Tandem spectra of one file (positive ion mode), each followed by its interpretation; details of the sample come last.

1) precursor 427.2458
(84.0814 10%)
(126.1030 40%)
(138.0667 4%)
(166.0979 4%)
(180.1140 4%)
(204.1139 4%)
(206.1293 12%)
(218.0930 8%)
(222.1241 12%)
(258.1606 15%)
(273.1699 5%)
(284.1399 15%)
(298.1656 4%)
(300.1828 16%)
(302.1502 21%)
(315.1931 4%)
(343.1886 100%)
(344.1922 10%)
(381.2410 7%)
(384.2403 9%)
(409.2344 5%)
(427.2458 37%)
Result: Low-mass fragments fit 84.0814 C5H10N+. RT = 1.4 min

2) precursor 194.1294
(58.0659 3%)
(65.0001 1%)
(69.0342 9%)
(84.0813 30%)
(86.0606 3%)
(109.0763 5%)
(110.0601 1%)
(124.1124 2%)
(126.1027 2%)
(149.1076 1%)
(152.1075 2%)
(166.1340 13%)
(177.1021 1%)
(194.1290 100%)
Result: Low-mass fragments fit 166.1340 C9H16N3+, 84.0813 C5H10N+, 69.0342 C4H5O+. Often a marker: 84.0813 (lysine or pipecolate immonium); isomers are possible. RT = 1.4 min

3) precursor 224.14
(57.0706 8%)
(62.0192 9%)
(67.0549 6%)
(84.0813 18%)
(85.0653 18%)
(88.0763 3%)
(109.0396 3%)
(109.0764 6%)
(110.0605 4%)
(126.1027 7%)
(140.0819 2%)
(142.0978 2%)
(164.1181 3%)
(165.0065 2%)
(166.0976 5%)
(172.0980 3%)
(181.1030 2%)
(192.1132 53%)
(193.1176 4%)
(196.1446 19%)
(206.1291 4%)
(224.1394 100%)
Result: Low-mass fragments fit 85.0653 C5H9O+, 84.0813 C5H10N+, 57.0706 C4H9+. Often a marker: 84.0813 (lysine or pipecolate immonium); isomers are possible. RT = 1.4 min

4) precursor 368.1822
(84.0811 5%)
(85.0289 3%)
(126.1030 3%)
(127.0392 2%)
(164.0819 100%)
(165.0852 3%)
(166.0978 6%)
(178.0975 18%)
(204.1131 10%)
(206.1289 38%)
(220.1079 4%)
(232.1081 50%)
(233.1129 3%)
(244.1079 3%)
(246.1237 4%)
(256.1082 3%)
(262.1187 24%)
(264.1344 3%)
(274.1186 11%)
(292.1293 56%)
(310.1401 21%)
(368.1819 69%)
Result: Low-mass fragments fit 166.0978 C8H12N3O+. RT = 1.4 min

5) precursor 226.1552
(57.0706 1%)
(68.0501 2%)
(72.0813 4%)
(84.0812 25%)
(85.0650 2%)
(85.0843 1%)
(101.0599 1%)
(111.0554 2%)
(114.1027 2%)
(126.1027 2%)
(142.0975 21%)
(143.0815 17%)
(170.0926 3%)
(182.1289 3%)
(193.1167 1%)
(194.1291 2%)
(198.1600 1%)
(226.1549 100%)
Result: Low-mass fragments fit 143.0815 C6H11N2O2+, 142.0975 C6H12N3O+, 84.0812 C5H10N+. Often a marker: 84.0812 (lysine or pipecolate immonium); isomers are possible. RT = 1.4 min

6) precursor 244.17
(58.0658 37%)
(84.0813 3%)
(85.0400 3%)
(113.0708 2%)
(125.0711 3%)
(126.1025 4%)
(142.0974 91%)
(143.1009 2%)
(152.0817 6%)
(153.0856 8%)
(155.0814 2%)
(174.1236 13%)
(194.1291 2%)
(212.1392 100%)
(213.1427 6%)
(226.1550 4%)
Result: Low-mass fragments fit 58.0658 C3H8N+. RT = 1.4 min

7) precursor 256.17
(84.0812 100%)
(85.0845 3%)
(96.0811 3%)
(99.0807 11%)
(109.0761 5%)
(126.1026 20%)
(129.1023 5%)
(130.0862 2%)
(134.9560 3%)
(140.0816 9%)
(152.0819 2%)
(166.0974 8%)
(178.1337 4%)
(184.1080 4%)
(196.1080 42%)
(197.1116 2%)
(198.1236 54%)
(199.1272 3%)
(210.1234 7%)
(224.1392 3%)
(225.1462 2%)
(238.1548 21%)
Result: Low-mass fragments fit 99.0807 C6H11O+, 84.0812 C5H10N+. Often a marker: 84.0812 (lysine or pipecolate immonium); isomers are possible. RT = 1.4 min

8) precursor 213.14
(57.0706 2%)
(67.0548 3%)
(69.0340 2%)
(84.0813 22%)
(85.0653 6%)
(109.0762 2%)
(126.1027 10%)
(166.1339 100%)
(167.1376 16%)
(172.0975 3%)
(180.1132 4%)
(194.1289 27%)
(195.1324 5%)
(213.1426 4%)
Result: No annotation. RT = 1.5 min

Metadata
Source: Euphorbiaceae
Mass spectrometer: Q-Exactive Plus
Preparation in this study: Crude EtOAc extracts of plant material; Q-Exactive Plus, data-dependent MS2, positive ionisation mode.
Method: Q-Exactive Plus, ddMS2, positive mode
Extract: ethyl acetate
Setting: New Caledonia
Material: plant crude extract
Data set: New Caledonian Euphorbiaceae part1
Keywords: euphorbiaceae, new-caledonia
